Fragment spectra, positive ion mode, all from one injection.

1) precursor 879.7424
strong (>30%): 561.4878 562.4911 576.5072 589.5178 590.5226 592.5329 604.5378 844.7466 862.7513
medium (5-30%): 59.0629 550.4917 563.5068 564.5065 575.5035 577.5139 [C35H70NaO4+] 578.5170 579.4963 580.4970 587.5016 588.5049 591.5273 597.4921 603.5327 606.5248 608.5311 826.7317
weak (<5%): 574.4851 605.5312
ID: Ion formula probably C55H100NaO6+. Observed at 560 s.

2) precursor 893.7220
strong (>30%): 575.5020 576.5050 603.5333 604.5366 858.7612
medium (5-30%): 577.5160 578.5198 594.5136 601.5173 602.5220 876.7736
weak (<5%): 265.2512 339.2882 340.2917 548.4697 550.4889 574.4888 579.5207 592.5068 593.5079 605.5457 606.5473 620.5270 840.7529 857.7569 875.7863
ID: Ion formula probably C55H98NaO7+. Observed at 563 s.

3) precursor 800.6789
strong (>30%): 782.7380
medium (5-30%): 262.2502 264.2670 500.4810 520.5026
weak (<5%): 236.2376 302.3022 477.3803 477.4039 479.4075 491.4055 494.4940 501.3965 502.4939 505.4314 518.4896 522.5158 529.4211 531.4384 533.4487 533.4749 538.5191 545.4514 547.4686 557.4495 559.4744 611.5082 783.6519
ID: Ion formula probably C50H90NO6+. A better scan would help confirm this. Observed at 564 s.

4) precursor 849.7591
strong (>30%): 549.4858 [C35H65O4+] 575.5021 [C37H67O4+] 577.5182 [C37H69O4+] 849.7578 [precursor]
medium (5-30%): 550.4888 551.4973 576.5084 578.5215 831.7432 [C53H99O6+ (loss of H2O)]
weak (<5%): 88.1111 311.2558 313.2748 339.2880 547.4698 563.4875 567.4946 [C35H67O5+] 579.5256 591.5322 593.5157 603.5277 604.5366 605.5557 767.6207 832.7335 832.7704
ID: Ion formula probably C53H101O7+. This ion alone may not settle the call. Observed at 565 s.

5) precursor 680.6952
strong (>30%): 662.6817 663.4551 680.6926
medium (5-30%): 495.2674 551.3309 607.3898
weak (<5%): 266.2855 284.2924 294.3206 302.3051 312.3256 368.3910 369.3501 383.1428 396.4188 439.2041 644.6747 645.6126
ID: The ion is C44H90NO3+. Observed at 567 s.

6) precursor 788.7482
strong (>30%): 517.4252 519.4413 [C33H59O4+] 545.4585 547.4726 [C35H63O4+]
medium (5-30%): 184.0730 465.3942 [C29H53O4+] 489.3938 491.4100 [C31H55O4+] 493.4238 [C31H57O4+] 571.4734 573.4882 575.5023 [C37H67O4+] 601.5154 603.5351 [C39H71O4+] 770.7390 [C51H96NO3+ (loss of H2O)] 771.6527
weak (<5%): 237.2211 250.2538 283.2275 311.2581 [C19H35O3+] 339.2899 488.4863 508.5124 521.4582 [C33H61O4+] 543.4417 549.4872 599.5046 753.6379
ID: Ion formula probably C51H98NO4+. Observed at 567 s.

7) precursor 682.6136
strong (>30%): 369.3511 [C27H45+]
medium (5-30%): 279.2303 [C18H31O2+] 297.2390 383.3299 [C27H43O+] 553.3339 665.4576 665.5846 [C45H77O3+ (loss of NH3)]
weak (<5%): 135.1149 147.1154 149.1335 161.1328 175.1446 203.1777 215.1781 219.2098 259.2401 287.2741 365.3182 [C27H41+] 367.3488 368.1878 496.2496 496.2757 497.2719 558.5040 608.3699 609.3993 647.6116 665.5032
ID: Likely the lipid CE 18:2;O (C45H76O3, [M+NH4]+). A better scan would help confirm this. Observed at 569 s.

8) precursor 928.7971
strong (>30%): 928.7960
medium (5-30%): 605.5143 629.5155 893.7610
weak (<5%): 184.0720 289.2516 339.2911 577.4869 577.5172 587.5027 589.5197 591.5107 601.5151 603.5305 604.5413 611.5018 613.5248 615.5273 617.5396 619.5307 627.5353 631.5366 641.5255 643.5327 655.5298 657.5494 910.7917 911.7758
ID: Precursor loses H2O + NH3 to 893.7610. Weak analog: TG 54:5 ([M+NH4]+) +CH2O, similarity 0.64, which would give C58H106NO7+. Observed at 574 s.

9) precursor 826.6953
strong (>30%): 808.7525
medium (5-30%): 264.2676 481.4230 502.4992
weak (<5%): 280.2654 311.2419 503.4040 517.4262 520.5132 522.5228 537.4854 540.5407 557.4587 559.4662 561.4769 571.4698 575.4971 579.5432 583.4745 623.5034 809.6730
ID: Ion formula probably C52H92NO6+. Observed at 575 s.

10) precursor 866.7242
strong (>30%): 551.5050 [C35H67O4+] 577.5201 [C37H69O4+]
medium (5-30%): 313.2735 [C19H37O3+] 549.4883 [C35H65O4+] 565.4854 575.5043 [C37H67O4+] 579.5271 593.5145 [C37H69O5+] 605.5511 [C39H73O4+] 831.7382 849.7584
weak (<5%): 255.2334 339.2893 [C21H39O3+] 341.3042 493.4251 519.4366 520.4487 521.4482 545.4563 547.4724 [C35H63O4+] 566.4852 567.4921 578.5215 592.4997 595.4740 595.5274 597.4879 623.5040
ID: Ion formula probably C55H96NO6+. Observed at 578 s.

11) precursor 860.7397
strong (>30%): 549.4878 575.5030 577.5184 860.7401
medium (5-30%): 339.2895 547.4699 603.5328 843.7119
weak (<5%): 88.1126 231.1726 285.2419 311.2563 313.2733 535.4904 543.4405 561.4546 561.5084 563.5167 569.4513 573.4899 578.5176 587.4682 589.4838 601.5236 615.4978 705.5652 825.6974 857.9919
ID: Precursor loses NH3 to 843.7119, H2O + NH3 to 825.6974. Fragments with one fitting formula: 88.1126 C5H14N+. Observed at 581 s.

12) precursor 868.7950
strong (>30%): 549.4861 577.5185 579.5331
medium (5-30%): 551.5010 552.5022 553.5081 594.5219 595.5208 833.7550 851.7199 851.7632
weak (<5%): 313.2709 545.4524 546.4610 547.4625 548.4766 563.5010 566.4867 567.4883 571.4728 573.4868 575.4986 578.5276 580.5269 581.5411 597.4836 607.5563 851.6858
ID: Ion formula probably C53H106NO7+. Observed at 581 s.

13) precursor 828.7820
strong (>30%): 522.5233 [C34H68NO2+] 559.4705 [C36H63O4+] 573.4875 [C37H65O4+] 810.7682 [C54H100NO3+ (loss of H2O)]
medium (5-30%): 264.2678 [C18H34N+] 311.2575 [C19H35O3+] 502.4981 [C34H64NO+] 505.4196 507.4400 [C32H59O4+] 519.4406 [C33H59O4+] 528.5151 [C36H66NO+] 529.4236 531.4391 [C34H59O4+] 533.4556 [C34H61O4+] 540.5339 [C34H70NO3+] 543.4432 545.4565 [C35H61O4+] 546.5212 [C36H68NO2+] 557.4552 561.4866 [C36H65O4+] 571.4717 575.5018 [C37H67O4+] 585.4877 587.5012 [C38H67O4+] 793.6656 811.6801
weak (<5%): 284.2940 [C18H38NO+] 599.5066
ID: C54H102NO4+; most likely C54H101NO4 as [M+H]+. No structure assigned. Observed at 583 s.
Candidates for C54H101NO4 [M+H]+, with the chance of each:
  CCCCCCCCC=CCCCCCCCC(=O)NC(COC(=O)CCCCCCCC=CCCCCCCCC)C(O)C=CCCCCCCCCCCCCC: 10%
  other: 90%

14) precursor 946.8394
strong (>30%): 603.5338 [C39H71O4+] 629.5488 [C41H73O4+] 647.5453 [C40H73NO5+•] 911.8035 [C59H107O6+ (loss of H2O + NH3)]
medium (5-30%): 575.5005 [C37H67O4+] 577.5177 [C37H69O4+] 601.5173 [C39H69O4+] 605.5417 619.5276 [C39H71O5+] 630.5509 631.5632 [C41H75O4+] 646.5458 657.5770 [C43H77O4+] 673.5364 893.7940 [C59H105O5+ (loss of 2 H2O + NH3)] 929.8155 [C59H109O7+ (loss of NH3)]
weak (<5%): 339.2898 521.3856 604.5382 620.5299 621.5367 627.5310 645.5456 655.5689 659.5915 928.8270
ID: Ion formula probably C59H112NO7+. Class: Glycerolipids. Observed at 586 s.

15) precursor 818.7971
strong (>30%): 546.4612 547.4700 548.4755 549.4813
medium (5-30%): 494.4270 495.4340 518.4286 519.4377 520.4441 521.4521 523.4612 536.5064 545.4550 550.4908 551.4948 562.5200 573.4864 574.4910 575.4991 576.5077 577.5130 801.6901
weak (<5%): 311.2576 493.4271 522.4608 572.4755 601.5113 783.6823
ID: Ion formula probably C53H104NO4+. Some main peaks are unassigned, so the spectrum may be mixed. Observed at 588 s.

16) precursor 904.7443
strong (>30%): 559.4716 [C36H63O4+] 603.5325 [C39H71O4+] 605.5175 [C41H67NO2+•]
medium (5-30%): 102.1273 267.2341 311.2411 339.2906 [C21H39O3+] 575.5093 577.5096 589.5199 [C38H69O4+] 591.5309 [C38H71O4+] 595.4824 601.5161 [C39H69O4+] 604.5434 [C42H70NO+] 617.5114 [C39H69O5+] 619.4825 [C37H65NO6+•] 631.5430 [C44H71O2+] 635.5018 [C42H67O4+] 649.5222 [C43H69O4+] 886.8024 886.8460 887.7528
weak (<5%): 295.2990 [C20H39O+] 563.4970 595.4598 619.5358 822.6737 [C56H88NO3+ (loss of C2H10O3)] 869.7327
ID: Ion formula probably C58H98NO6+. Observed at 591 s.

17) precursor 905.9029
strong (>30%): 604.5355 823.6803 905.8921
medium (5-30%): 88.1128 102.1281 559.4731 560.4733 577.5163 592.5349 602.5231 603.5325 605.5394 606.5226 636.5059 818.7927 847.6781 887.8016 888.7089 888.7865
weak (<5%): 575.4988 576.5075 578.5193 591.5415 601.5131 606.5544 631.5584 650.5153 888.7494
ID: Fragments with one fitting formula: 102.1281 C6H16N+, 88.1128 C5H14N+. Observed at 591 s.

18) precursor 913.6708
strong (>30%): 603.5349 [C39H71O4+] 604.5363 [C41H73K+•] 896.7372
medium (5-30%): 88.1133 339.2885 [C21H39O3+] 577.5139 [C39H70K+] 578.5206 [C39H71K+•] 600.5033 601.5182 [C39H69O4+] 602.5253 [C39H70O4+•] 613.4832 614.4801 [C41H67KO+•] 627.5356 [C41H71O4+] 628.5371 [C43H73K+•] 631.5580 [C43H76K+] 732.5925 878.7346
weak (<5%): 257.1854 340.2956 524.4644 590.4833 596.4851 599.4971 [C41H68K+] 626.5266 629.5493 [C41H73O4+] 630.5540 632.5679 910.8245
ID: Ion formula probably C57H94KO6+. Observed at 591 s.

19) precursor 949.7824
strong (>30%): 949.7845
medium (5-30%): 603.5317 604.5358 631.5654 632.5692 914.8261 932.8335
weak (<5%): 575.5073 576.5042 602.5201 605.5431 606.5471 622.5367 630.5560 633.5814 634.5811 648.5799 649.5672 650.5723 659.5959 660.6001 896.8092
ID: Ion formula probably C59H106NaO7+. Observed at 594 s.

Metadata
Sample origin: Homo sapiens
Strain: HuH-7_Lok
Dose: 200 µM oleate for 24 h
Medium: delipidated serum DMEM
Material: HuH-7_Lok liver cell line cells
Genotype: TM6SF2 knockdown (shRNA)
Treatment: BSA-oleate
Dataset: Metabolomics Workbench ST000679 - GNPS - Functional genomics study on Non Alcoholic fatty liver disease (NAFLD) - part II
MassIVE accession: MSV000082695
